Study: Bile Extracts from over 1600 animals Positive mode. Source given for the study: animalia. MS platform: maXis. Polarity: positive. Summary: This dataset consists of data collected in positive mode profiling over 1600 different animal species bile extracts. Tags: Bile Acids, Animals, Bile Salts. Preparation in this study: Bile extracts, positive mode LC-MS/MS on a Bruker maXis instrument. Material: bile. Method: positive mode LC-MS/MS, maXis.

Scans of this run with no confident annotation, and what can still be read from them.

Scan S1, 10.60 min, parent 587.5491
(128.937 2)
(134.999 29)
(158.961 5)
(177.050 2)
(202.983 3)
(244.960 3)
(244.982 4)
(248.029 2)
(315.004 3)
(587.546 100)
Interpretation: Reads as inorganic or metal-containing ion. This scan alone may not settle the call. (p = 0.78)

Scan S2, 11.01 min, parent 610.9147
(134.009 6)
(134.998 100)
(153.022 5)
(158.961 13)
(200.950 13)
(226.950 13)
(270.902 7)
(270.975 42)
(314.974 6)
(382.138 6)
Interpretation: Reads as inorganic or metal-containing ion. This scan alone may not settle the call. (p = 0.78)

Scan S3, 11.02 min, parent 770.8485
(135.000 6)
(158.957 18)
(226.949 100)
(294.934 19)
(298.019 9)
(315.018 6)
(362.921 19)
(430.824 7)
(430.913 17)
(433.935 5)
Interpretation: Likely salt cluster ion: C11H7O18F6Na10+. (p = 0.90)

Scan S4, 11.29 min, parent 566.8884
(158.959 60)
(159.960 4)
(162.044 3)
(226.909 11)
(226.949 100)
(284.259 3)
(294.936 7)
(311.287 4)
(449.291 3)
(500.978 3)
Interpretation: Likely salt cluster ion: C8O8F12Na5+. (p = 0.86)

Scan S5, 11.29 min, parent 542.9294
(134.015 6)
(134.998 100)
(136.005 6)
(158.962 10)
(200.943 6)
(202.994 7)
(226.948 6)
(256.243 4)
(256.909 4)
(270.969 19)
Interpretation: Reads as inorganic or metal-containing ion. This scan alone may not settle the call. (p = 0.64)

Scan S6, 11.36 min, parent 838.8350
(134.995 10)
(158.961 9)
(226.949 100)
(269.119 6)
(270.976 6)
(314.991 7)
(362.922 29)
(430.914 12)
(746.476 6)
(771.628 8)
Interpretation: Likely salt cluster ion: C12H8O20F6Na11+. (p = 0.89)

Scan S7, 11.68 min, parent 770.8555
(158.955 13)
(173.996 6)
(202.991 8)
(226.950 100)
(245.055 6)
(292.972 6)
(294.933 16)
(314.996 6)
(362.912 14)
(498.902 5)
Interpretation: Likely salt cluster ion: C11H7O18F6Na10+. This scan alone may not settle the call. (p = 0.88)

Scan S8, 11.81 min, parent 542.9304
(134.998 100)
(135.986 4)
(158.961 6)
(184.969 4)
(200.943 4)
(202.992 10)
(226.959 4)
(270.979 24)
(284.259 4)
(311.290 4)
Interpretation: Reads as inorganic or metal-containing ion. This scan alone may not settle the call. (p = 0.60)
